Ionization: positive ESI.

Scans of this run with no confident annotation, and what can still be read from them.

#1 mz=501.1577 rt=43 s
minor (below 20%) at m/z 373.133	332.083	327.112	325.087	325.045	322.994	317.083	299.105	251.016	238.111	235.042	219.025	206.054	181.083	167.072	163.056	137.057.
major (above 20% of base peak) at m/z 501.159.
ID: Best ion formula, uncertain: C20H30NaO13+. The call may need more than this one scan.

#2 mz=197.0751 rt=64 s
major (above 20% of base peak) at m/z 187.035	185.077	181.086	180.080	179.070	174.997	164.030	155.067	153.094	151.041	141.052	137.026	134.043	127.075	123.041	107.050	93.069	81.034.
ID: Small ions: 81.034 C5H5O+.

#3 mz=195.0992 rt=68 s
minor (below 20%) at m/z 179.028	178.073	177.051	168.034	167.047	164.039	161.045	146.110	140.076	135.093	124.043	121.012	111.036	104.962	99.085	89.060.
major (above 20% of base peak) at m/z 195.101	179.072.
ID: Mass differences fit NH3 to 178.073. Small ions: 89.060 C4H9O2+. Possible markers: 89.060 (polyethylene glycol unit).

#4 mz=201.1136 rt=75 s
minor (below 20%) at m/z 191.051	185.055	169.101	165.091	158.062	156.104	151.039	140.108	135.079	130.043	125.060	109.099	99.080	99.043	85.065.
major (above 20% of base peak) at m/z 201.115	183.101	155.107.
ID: Mass differences fit 2 H2O to 165.091, CH2O2 to 155.107. Small ions: 169.101 C13H13+, 155.107 C9H15O2+, 125.060 C7H9O2+, 85.065 C5H9O+.

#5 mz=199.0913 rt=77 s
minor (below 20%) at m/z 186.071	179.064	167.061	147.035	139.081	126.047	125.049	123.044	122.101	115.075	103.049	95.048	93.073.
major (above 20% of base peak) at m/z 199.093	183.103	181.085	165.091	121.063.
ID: No confident match or formula.

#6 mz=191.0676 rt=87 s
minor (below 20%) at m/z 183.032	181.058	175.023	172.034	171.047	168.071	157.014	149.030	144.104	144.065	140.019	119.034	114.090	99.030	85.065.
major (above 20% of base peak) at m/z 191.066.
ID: Best ion formula, uncertain: C9H12NaO3+. This ion alone may not settle the call.

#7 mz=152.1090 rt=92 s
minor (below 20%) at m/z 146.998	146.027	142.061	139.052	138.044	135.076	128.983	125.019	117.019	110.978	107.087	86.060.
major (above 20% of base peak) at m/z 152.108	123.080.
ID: Mass differences fit CH3NO to 107.087. Small ions: 86.060 C4H8NO+.

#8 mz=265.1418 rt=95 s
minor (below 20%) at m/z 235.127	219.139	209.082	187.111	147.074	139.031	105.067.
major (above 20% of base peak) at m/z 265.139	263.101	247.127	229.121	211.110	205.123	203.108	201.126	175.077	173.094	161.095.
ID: Mass differences fit 2 H2O to 229.121, 3 H2O to 211.110, CH2O2 + H2O to 201.126.

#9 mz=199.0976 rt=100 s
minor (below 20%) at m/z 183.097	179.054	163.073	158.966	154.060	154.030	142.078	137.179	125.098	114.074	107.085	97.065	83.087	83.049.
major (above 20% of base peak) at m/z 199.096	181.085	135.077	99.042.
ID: Small ions: 107.085 C8H11+, 97.065 C6H9O+.

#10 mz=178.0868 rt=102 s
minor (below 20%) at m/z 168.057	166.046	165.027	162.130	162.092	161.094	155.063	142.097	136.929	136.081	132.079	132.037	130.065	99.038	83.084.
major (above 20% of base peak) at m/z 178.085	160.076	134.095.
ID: Ion formula C10H12NO2+; adduct and structure open. This scan alone may not settle the call.

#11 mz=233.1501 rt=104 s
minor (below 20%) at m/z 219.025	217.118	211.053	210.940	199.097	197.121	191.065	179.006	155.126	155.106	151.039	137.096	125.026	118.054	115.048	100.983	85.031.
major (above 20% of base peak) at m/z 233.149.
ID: Small ions: 155.106 C9H15O2+, 137.096 C9H13O+.

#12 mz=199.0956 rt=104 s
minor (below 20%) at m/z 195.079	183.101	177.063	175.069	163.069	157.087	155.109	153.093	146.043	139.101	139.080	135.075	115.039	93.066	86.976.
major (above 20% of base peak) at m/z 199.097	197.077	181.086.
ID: Best ion formula, uncertain: C10H15O4+.

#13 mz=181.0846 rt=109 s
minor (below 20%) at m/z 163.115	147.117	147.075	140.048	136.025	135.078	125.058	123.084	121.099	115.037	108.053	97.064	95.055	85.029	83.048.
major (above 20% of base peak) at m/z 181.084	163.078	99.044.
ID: Mass differences fit CH2O2 to 135.078.

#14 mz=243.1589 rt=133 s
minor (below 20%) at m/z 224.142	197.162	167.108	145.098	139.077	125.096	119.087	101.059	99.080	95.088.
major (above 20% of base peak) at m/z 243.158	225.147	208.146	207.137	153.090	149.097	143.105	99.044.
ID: Best ion formula, uncertain: C13H23O4+.

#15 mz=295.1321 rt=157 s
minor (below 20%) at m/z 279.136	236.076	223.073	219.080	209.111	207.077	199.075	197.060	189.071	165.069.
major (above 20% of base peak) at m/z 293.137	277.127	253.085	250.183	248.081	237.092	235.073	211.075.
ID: Best ion formula, uncertain: C19H19O3+. This ion alone may not settle the call.

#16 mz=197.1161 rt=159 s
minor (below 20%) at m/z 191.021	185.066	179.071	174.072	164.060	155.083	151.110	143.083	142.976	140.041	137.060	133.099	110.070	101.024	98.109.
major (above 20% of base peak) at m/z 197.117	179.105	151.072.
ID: [M+H]+ of C11H16O3; best candidate, uncertain: Loliolide, CC1(C)CC(O)CC2(C)OC(=O)C=C12. This scan alone may not settle the call. Confidence 0.53.
Peak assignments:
- 101.024 C4H5O3+ (loss of C7H12)
- 137.060 C8H9O2+ (loss of C3H8O)
- 179.105 C11H15O2+ (loss of H2O)
- 197.117 C11H17O3+ precursor
Ranked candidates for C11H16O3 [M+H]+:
- Loliolide, CC1(C)CC(O)CC2(C)OC(=O)C=C12 (53%)
- something else (47%)

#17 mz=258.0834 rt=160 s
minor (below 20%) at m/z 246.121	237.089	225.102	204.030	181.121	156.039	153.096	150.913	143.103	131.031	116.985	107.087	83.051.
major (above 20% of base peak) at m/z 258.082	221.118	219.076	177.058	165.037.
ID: Unknown.

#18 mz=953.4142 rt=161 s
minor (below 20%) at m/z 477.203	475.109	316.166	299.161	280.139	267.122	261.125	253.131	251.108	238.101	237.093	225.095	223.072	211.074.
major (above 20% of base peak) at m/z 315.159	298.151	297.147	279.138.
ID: Best ion formula, uncertain: C50H65O18+. Confidence 0.88.
Peak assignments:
- 267.122 C14H19O5+
- 279.138 C19H19O2+
- 297.147 C19H21O3+
- 315.159 C19H23O4+
- 316.166 C19H24O4+•
- 477.203 C32H29O4+
Ranked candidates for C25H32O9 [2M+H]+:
- OCC1OC(OC2CCc3ccc(O)c(c3)-c3cc(ccc3O)CCC(O)C2)C(O)C(O)C1O (24%)
- something else (76%)

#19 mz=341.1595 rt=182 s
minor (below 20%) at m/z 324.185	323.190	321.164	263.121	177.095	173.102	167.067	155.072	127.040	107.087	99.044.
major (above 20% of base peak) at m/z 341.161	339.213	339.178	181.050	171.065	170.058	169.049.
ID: Best ion formula, uncertain: C17H25O7+. This scan alone may not settle the call.

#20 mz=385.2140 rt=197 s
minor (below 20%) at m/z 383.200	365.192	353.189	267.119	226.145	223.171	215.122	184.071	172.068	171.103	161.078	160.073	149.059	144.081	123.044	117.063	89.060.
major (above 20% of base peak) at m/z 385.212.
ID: Small ions: 144.081 C10H10N+, 123.044 C7H7O2+, 89.060 C4H9O2+. Possible markers: 89.060 (polyethylene glycol unit).

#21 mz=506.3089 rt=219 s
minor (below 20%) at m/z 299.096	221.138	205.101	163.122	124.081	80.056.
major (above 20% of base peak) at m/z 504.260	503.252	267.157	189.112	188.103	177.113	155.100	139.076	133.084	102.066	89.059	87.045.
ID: Small ions: 163.122 C10H15N2+, 102.066 C3H8N3O+.

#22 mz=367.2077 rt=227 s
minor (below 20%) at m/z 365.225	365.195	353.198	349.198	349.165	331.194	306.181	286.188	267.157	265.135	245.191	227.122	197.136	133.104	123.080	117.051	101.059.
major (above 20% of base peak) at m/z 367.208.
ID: Best ion formula, uncertain: C18H32NaO6+. This scan alone may not settle the call.

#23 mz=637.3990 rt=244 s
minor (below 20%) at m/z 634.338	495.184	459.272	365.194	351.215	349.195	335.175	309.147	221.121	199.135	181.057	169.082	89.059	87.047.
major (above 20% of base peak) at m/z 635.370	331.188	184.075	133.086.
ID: Small ions: 133.086 C6H13O3+, 89.059 C4H9O2+. Possible markers: 133.086 (polyethylene glycol unit), 89.059 (polyethylene glycol unit).

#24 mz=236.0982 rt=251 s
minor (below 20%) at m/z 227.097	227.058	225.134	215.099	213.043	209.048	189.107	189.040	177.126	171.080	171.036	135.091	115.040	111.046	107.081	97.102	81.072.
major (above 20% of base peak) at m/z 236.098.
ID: Small ions: 135.091 C8H11N2+, 107.081 C3H11N2O2+.

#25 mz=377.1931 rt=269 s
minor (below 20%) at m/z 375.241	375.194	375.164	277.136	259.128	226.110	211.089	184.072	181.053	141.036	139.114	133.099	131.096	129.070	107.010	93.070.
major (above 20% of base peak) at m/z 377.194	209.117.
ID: Small ions: 129.070 C10H9+, 93.070 C7H9+.
